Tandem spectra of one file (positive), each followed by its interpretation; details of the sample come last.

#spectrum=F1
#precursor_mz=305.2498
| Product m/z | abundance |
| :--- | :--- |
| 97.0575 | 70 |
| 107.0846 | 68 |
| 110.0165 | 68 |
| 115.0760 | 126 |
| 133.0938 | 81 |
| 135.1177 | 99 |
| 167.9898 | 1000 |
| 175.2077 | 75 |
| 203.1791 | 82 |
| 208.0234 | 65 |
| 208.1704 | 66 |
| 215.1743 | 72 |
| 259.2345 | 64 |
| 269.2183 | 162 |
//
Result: Ion formula C20H33O2+; adduct and structure open. A better scan would help confirm this. Some main peaks are unassigned, so the spectrum may be mixed. Eluted at 7.4 min.

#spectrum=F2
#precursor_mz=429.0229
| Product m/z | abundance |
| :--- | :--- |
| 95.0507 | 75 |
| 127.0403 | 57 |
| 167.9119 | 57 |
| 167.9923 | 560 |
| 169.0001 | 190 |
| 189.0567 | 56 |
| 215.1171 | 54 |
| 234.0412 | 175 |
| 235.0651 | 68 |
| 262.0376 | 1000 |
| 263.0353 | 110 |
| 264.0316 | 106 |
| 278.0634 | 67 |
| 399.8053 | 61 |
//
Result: Candidate ion formulas, none certain: C10H15N4O11P2+ 0.10. Eluted at 7.0 min.

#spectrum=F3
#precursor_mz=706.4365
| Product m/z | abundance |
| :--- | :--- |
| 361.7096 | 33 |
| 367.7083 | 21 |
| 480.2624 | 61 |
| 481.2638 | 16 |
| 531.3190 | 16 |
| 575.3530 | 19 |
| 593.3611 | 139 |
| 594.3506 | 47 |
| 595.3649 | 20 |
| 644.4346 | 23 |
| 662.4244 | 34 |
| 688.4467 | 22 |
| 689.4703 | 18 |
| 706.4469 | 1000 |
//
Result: Best ion formula, uncertain: C34H61N5NaO9+. This ion alone may not settle the call. Eluted at 6.7 min.
Annotated peaks: 644.4346: C33H59N5NaO6+ loss of CH2O3; 593.3611: C31H54NaO9+ loss of C3H7N5

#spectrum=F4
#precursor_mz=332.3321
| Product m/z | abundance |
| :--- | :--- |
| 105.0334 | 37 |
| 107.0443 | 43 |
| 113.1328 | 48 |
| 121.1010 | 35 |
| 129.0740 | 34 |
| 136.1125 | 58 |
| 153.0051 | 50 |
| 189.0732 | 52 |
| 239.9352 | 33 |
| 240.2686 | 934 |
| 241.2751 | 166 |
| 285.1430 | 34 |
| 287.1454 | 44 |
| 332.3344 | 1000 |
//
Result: By mass alone: 136.1125 C9H14N+, 113.1328 C8H17+. Candidate ion formulas, none certain: C23H42N+ 0.43. Eluted at 6.6 min.

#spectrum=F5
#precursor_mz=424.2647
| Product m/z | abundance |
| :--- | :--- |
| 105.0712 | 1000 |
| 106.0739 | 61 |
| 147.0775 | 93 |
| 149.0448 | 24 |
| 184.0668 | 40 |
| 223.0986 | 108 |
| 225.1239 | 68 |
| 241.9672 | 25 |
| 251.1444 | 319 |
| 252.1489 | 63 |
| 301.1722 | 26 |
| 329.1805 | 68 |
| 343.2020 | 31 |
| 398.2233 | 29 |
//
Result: Ion formula C30H34NO+; adduct and structure open. A better scan would help confirm this. Eluted at 7.4 min.
Chance of each structure for C30H30O [M+NH4]+: 0.18 2,4,5-tris(1-phenylethyl)phenol, CC(c1ccccc1)c1cc(C(C)c2ccccc2)c(C(C)c2ccccc2)cc1O; 0.11 2,3,6-tris(1-phenylethyl)phenol, CC(c1ccccc1)c1ccc(C(C)c2ccccc2)c(C(C)c2ccccc2)c1O; 0.07 2,4,6-tris(1-phenylethyl)phenol, CC(c1ccccc1)c1cc(C(C)c2ccccc2)c(O)c(C(C)c2ccccc2)c1; 0.04 2,3,5-tris(1-phenylethyl)phenol, CC(c1ccccc1)c1cc(O)c(C(C)c2ccccc2)c(C(C)c2ccccc2)c1; 0.03 3,4,5-tris(1-phenylethyl)phenol, CC(c1ccccc1)c1cc(O)cc(C(C)c2ccccc2)c1C(C)c1ccccc1; 0.57 other
Annotated peaks: 251.1444: C18H19O+ loss of C12H15N; 105.0712: C8H9+

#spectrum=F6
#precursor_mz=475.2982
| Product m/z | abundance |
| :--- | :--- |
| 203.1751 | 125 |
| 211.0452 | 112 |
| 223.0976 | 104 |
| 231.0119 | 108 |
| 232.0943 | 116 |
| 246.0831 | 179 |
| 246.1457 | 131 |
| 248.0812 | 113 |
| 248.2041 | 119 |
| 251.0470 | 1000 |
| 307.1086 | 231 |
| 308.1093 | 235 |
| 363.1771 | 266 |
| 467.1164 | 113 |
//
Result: Best ion formula, uncertain: C28H44O4P+. A better scan would help confirm this. Some main peaks are unassigned, so the spectrum may be mixed. Eluted at 7.2 min.

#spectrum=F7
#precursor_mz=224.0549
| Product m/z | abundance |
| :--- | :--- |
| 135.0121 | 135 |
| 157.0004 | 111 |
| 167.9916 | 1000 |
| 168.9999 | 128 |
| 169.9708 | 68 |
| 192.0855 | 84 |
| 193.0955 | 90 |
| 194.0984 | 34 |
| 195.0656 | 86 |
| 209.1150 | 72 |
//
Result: Losses from the precursor: C4H8 to 167.9916. Candidate ion formulas, none certain: C10H10NO5+ 0.81. If right, neutral C10H9NO5, [M+H]+. Eluted at 6.5 min.

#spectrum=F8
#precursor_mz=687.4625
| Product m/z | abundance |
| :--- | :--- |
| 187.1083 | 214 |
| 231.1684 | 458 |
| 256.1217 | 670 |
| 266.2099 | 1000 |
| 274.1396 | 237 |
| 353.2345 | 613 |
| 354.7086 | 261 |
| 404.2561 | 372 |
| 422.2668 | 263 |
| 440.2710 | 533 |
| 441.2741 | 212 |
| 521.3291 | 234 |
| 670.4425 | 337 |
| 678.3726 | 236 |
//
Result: Best ion formula, uncertain: C33H63N6O9+. This ion alone may not settle the call. Eluted at 6.5 min.
Annotated peaks: 670.4425: C33H60N5O9+ loss of NH3; 521.3291: C22H45N6O8+ loss of C11H18O; 440.2710: C17H38N5O8+; 422.2668: C22H36N3O5+; 274.1396: C11H20N3O5+; 187.1083: C8H15N2O3+

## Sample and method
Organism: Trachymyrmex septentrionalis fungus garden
Instrument: maXis
Extract: dichloromethane-methanol 2:1
Material: fungus garden
Latitude and longitude as deposited: 33.08 N, 81.77 W
Method: reverse phase C18, ESI positive, maXis Q-TOF
Title: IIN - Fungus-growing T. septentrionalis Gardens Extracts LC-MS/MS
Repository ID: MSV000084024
